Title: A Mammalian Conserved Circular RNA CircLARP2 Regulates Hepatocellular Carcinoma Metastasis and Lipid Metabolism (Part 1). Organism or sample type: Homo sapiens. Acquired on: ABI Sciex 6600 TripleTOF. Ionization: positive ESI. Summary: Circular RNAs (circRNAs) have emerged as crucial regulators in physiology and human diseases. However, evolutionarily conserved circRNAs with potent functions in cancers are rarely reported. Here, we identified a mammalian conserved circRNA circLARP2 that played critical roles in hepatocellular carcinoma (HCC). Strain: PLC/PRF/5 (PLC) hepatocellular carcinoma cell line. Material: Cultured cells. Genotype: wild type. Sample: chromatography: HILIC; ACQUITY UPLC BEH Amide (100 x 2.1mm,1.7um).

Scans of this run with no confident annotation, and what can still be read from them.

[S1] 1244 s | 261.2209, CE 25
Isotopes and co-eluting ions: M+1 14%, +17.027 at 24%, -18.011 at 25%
faint | 135.0027, 217.9869, 141.9579, 95.0859 [C7H11+ loss of C11H18O], 161.1326 [C12H17+ loss of C6H12O], 159.9684, 107.0854 [C8H11+ loss of C10H18O], 185.9840, 81.0700 [C6H9+ loss of C12H20O], 149.1317 [C11H17+ loss of C7H12O], 90.9767, 93.0700 [C7H9+ loss of C11H20O], 173.1319 [C13H17+ loss of C5H12O], 153.9551, 145.1007 [C11H13+ loss of C7H16O], 109.1012 [C8H13+ loss of C10H16O], 159.1160 [C12H15+ loss of C6H14O], 147.1164 [C11H15+ loss of C7H14O], 163.1474 [C12H19+ loss of C6H10O], 135.9449, 119.0851 [C9H11+ loss of C9H18O]
moderate | 177.9562, 243.2104 [C18H27+ loss of H2O], 107.9671, 121.1012 [C9H13+ loss of C9H16O], 135.1169 [C10H15+ loss of C8H14O], 220.0034
intense | 261.2205 [precursor]
ID: The ion is C18H29O+.

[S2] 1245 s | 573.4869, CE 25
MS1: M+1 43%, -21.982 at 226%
faint | 426.7971, 135.1163 [C10H15+], 216.9223, 83.0856 [C6H11+], 261.2204, 93.0697 [C7H9+], 123.1164 [C9H15+], 97.1011 [C7H13+], 226.9506, 107.0853 [C8H11+], 85.1013 [C6H13+], 239.2360, 381.8020, 408.7852, 80.9483, 149.1318 [C11H17+], 317.2465, 531.7899, 119.0851 [C9H11+], 90.9770, 107.9669, 79.0544 [C6H7+]
moderate | 95.0858 [C7H11+], 81.0703 [C6H9+], 121.1010 [C9H13+], 489.8077, 109.1016 [C8H13+]
intense | 573.4857 [precursor]
ID: Ion formula probably C37H65O4+.

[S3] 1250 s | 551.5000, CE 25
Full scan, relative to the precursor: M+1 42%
faint | 383.1397, 123.1166 [C9H15+], 97.1016 [C7H13+], 496.2680, 137.1326 [C10H17+], 440.2052, 111.1169 [C8H15+], 221.2261 [C16H29+], 125.1322, 99.1169, 215.7565, 90.9768, 357.1456, 123.1070, 327.0783, 151.1481, 113.1326, 80.9479
moderate | 439.2025, 95.0859 [C7H11+], 85.1015 [C6H13+], 109.1013 [C8H13+], 239.2362 [C16H31O+], 83.0859 [C6H11+], 81.0703 [C6H9+]
intense | 551.5016 [precursor], 495.2649
ID: The ion is C35H67O4+. Class: Glycerolipids.

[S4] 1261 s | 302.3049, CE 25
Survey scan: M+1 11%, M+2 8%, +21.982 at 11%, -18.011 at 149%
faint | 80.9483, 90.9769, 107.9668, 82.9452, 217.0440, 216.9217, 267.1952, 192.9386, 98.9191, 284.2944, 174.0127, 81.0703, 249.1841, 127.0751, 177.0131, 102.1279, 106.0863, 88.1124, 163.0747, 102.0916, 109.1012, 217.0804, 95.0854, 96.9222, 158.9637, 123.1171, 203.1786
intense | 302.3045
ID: Mass differences fit H2O to 284.2944. Fragments with one fitting formula: 106.0863 C4H12NO2+, 102.1279 C6H16N+, 102.0916 C5H12NO+, 95.0854 C7H11+, 88.1124 C5H14N+, 81.0703 C6H9+.

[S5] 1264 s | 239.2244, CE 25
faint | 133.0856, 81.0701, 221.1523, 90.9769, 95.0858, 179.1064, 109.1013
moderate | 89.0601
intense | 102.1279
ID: Fragments with one fitting formula: 102.1279 C6H16N+. The spectrum may be mixed.

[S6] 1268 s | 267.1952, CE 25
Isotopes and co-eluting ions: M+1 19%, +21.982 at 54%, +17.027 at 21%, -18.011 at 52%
faint | 113.0962 [C7H13O+ loss of C9H14O2], 147.1169 [C11H15+ loss of C5H12O3], 165.1272 [C11H17O+ loss of C5H10O2], 221.1897 [C15H25O+ loss of CH2O2], 123.1166 [C9H15+ loss of C7H12O3], 83.0858 [C6H11+ loss of C10H16O3], 97.0649 [C6H9O+ loss of C10H18O2]
moderate | 95.0859 [C7H11+ loss of C9H16O3], 109.1012 [C8H13+ loss of C8H14O3], 81.0703 [C6H9+ loss of C10H18O3], 82.9453, 121.1014 [C9H13+ loss of C7H14O3], 109.0649 [C7H9O+ loss of C9H18O2], 151.1114 [C10H15O+ loss of C6H12O2], 133.1006 [C10H13+ loss of C6H14O3], 99.0807 [C6H11O+ loss of C10H16O2], 107.0857 [C8H11+ loss of C8H16O3], 135.1167 [C10H15+ loss of C6H12O3], 239.2000 [C15H27O2+ loss of CO], 119.0854 [C9H11+ loss of C7H16O3], 235.1687 [C15H23O2+ loss of CH4O], 231.1737 [C16H23O+ loss of 2 H2O], 93.0701 [C7H9+ loss of C9H18O3], 189.1630 [C14H21+ loss of C2H6O3]
intense | 267.1953 [precursor], 90.9769, 249.1848 [C16H25O2+ loss of H2O], 80.9483
ID: The ion is C16H27O3+.

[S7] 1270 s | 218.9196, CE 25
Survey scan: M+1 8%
faint | 176.9720, 121.1012, 135.1165, 149.1322, 80.9481, 201.1631, 107.0856, 95.0857, 81.0700, 159.0653, 150.9326, 109.1016
intense | 82.9453 [CHCl2+ loss of C2F3NaO2], 90.9769
ID: Ion formula probably C3HCl2F3NaO2+.
Ranked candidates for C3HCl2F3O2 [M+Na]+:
- dichloromethyl 2,2,2-trifluoroacetate, O=C(OC(Cl)Cl)C(F)(F)F: 36%
- not listed: 64%

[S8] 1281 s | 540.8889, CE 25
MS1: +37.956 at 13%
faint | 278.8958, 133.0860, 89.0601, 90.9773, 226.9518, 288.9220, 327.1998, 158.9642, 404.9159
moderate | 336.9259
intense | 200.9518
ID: Reads as inorganic or metal-containing ion.
